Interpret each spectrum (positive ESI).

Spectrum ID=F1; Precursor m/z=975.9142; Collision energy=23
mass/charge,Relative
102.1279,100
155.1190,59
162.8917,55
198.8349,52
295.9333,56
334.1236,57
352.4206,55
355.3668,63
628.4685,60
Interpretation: Tentative composition C62H120NO6+. What was isolated is the M+1 isotope of that ion. RT = 791 s

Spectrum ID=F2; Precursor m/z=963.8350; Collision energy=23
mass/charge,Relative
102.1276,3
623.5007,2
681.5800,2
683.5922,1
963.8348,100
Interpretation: Composition C61H112NaO6+; not identified further. This ion alone may not settle the call. RT = 795 s

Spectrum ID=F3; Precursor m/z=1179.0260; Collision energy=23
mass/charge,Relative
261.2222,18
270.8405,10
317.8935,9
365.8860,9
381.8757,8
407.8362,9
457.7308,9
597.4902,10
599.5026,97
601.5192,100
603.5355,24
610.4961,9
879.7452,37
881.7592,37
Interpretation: Tentative composition C75H136NO8+. This spectrum alone may not be enough to confirm it. Much of the strong signal is not assigned to this ion. RT = 802 s

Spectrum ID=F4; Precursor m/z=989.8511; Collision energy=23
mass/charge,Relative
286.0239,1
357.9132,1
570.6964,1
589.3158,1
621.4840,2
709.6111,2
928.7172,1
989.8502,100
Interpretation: Composition C63H114NaO6+; not identified further. This ion alone may not settle the call. RT = 804 s

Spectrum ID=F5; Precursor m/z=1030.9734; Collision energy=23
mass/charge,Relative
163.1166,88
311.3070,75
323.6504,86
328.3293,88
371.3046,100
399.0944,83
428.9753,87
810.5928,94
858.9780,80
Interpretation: Tentative composition C66H128NO6+. Much of the strong signal is not assigned to this ion. RT = 812 s

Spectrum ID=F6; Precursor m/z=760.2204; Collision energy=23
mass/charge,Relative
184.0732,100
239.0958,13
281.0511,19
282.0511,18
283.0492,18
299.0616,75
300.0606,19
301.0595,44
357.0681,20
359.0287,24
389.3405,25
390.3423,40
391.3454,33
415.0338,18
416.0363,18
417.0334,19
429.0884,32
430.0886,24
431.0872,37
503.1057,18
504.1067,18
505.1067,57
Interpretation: Not annotated. The spectrum may be mixed. RT = 824 s

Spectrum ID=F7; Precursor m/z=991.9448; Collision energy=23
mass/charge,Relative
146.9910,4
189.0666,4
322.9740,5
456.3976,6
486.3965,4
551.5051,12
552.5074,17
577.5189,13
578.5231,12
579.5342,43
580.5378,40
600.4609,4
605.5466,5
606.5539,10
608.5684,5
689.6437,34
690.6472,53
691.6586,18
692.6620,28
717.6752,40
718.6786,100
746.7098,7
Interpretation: Composition C63H124NO6+; not identified further. What was isolated is the M+1 isotope of that ion. RT = 850 s

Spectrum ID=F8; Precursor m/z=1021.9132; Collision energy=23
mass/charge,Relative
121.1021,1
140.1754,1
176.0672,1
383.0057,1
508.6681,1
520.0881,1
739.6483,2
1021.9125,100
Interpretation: Composition C65H122NaO6+; not identified further. This ion alone may not settle the call. RT = 857 s

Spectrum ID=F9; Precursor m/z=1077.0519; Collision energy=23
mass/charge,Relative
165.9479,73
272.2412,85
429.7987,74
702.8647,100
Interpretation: Tentative composition C69H138NO6+. Much of the strong signal is not assigned to this ion. RT = 871 s

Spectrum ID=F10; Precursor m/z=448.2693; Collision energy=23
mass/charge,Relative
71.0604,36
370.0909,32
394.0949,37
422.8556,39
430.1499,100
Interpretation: Tentative composition C25H38NO6+. Much of the strong signal is not assigned to this ion. RT = 931 s

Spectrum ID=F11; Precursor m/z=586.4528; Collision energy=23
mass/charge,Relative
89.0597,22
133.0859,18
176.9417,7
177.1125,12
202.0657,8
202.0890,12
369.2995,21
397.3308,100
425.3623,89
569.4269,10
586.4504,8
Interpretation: Tentative composition C29H64NO10+. (p = 0.81) The spectrum may be mixed. RT = 1039 s.
Annotated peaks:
89.0597 C4H9O2+
133.0859 C6H13O3+
177.1125 C8H17O4+
425.3623 C26H49O4+
569.4269 C29H61O10+ (NH3 lost)
586.4504 C29H64NO10+ precursor

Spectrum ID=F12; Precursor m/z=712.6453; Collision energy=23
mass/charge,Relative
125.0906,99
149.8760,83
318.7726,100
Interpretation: Tentative composition C43H86NO6+. A better scan would help confirm this. Much of the strong signal is not assigned to this ion. RT = 1147 s

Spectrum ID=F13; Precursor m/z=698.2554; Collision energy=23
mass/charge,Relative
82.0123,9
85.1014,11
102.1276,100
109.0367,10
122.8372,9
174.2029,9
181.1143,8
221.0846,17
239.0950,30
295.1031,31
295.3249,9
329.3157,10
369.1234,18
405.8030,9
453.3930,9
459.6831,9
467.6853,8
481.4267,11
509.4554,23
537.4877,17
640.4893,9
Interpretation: No confident match or formula. The spectrum may be mixed. RT = 1152 s

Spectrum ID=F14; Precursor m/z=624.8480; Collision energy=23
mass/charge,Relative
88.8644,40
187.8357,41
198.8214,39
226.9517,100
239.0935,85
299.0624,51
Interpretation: Likely inorganic or metal-containing ion. (p = 0.65) The spectrum may be mixed. RT = 1316 s

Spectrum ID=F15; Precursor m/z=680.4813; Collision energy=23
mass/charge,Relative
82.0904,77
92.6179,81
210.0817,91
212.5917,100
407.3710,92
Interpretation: Tentative composition C42H67NO4P+. This ion alone may not settle the call. Much of the strong signal is not assigned to this ion. RT = 1338 s

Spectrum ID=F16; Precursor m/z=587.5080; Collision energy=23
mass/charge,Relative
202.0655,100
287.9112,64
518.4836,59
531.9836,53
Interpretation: Tentative composition C34H68NO6+. What was isolated is the M+1 isotope of that ion. RT = 1344 s

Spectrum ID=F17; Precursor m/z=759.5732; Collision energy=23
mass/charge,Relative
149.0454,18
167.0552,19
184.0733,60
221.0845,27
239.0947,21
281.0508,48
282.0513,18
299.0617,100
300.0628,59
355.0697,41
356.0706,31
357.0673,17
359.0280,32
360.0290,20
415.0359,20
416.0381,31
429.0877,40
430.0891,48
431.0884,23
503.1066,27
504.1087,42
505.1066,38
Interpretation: No annotation. The spectrum may be mixed. RT = 1345 s

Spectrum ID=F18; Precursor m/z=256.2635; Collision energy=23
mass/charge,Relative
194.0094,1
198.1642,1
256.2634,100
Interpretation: Tentative composition C16H34NO+. This ion alone may not settle the call. RT = 1346 s

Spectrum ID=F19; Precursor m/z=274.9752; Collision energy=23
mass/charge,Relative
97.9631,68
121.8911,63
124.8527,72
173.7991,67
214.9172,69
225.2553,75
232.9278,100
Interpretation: Likely inorganic or metal-containing ion. (p = 0.65). RT = 1401 s

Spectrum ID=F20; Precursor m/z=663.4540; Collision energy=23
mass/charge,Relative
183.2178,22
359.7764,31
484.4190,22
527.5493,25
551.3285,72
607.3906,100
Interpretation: Likely Tris(2,4-di-tert-butylphenyl)phosphate, CC(C)(C)c1ccc(OP(=O)(Oc2ccc(C(C)(C)C)cc2C(C)(C)C)Oc2ccc(C(C)(C)C)cc2C(C)(C)C)c(C(C)(C)C)c1 or a close isomer (C42H63O4P, [M+H]+). Likely class: Organic phosphoric acids and derivatives. (p = 0.74). RT = 1448 s.
Ranked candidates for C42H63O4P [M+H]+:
Tris(2,4-di-tert-butylphenyl)phosphate, CC(C)(C)c1ccc(OP(=O)(Oc2ccc(C(C)(C)C)cc2C(C)(C)C)Oc2ccc(C(C)(C)C)cc2C(C)(C)C)c(C(C)(C)C)c1, p=0.49
not listed, p=0.51
Annotated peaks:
551.3285 C34H48O4P+
607.3906 C38H56O4P+ (C4H8 lost)

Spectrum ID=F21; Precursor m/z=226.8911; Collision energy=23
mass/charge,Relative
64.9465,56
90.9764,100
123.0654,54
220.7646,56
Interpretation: Likely inorganic or metal-containing ion. (p = 0.65). RT = 1451 s

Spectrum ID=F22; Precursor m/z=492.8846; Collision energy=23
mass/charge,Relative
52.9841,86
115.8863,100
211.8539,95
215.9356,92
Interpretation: Likely inorganic or metal-containing ion. (p = 0.65). RT = 1464 s

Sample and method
Species: Homo sapiens
MS platform: Thermo Orbitrap Exploris 240
Treatment: HCMV infection (TB40/E-GFP)
Material: cultured fibroblast cells
Time: 72 hours post infection
Strain: HFF-hTERT fibroblasts
Study: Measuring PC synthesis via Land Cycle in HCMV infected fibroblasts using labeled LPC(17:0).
